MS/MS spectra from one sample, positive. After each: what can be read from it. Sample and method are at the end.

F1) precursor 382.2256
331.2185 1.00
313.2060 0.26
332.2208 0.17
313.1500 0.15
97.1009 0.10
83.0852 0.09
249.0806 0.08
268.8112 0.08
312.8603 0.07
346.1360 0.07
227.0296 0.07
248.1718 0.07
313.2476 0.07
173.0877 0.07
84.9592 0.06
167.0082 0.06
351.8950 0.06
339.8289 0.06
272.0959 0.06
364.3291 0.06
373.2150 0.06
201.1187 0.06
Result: By mass alone: 97.1009 C7H13+, 83.0852 C6H11+. Formula: undetermined. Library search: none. Retention 604 s.

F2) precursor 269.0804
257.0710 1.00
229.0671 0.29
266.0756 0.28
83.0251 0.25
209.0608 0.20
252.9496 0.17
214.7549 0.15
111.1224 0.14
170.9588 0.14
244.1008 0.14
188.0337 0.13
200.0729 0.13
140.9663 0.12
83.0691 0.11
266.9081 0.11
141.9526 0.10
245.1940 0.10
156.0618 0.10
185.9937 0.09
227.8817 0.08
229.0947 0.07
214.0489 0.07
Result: Ion formula probably C16H13O4+. Another ion of the same compound would help confirm this. Much of the strong signal is not assigned to this ion. Retention 299 s.

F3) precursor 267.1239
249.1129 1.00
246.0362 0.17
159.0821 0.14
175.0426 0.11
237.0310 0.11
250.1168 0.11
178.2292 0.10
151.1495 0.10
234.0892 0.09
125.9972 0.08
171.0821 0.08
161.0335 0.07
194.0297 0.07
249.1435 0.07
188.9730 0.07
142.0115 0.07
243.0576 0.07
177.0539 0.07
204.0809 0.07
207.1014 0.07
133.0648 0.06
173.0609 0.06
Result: Mass differences fit H2O to 249.1129. The ion is C14H19O5+. This scan alone may not settle the call. Confidence 0.93. Retention 131 s.

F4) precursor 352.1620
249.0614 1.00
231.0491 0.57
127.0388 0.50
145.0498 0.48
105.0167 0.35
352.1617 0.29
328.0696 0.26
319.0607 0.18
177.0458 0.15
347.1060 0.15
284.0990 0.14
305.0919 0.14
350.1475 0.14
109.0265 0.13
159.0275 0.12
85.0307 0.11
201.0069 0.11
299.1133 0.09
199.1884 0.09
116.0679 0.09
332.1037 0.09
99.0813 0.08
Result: Mass differences fit C5H8 to 284.0990. Likely formula C14H22O9 ([M+NH4]+, ion C14H26NO9+). This scan alone may not settle the call. Confidence 0.91. Retention 121 s.

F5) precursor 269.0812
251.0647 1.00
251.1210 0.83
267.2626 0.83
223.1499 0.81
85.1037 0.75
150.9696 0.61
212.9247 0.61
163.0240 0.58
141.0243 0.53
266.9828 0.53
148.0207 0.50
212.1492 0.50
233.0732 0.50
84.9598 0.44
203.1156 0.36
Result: Ion formula probably C16H13O4+. Much of the strong signal is not assigned to this ion. Retention 498 s.

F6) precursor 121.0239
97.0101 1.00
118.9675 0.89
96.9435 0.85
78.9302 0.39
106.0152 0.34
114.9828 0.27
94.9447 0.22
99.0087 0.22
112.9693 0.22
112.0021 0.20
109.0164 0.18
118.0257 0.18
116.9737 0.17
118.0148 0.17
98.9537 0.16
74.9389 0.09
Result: Formula: undetermined. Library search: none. Retention 880 s.

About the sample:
Organism: Citrus sinensis
Instrument: maXis 4G
Preparation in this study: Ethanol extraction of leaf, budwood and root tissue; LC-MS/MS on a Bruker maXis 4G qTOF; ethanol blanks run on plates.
Extract: ethanol
Material: Budwood
Disease rating: 3
Genotype: rootstock Swingle
Strain: Hamlin scion
Setting: orchard grove
Dataset: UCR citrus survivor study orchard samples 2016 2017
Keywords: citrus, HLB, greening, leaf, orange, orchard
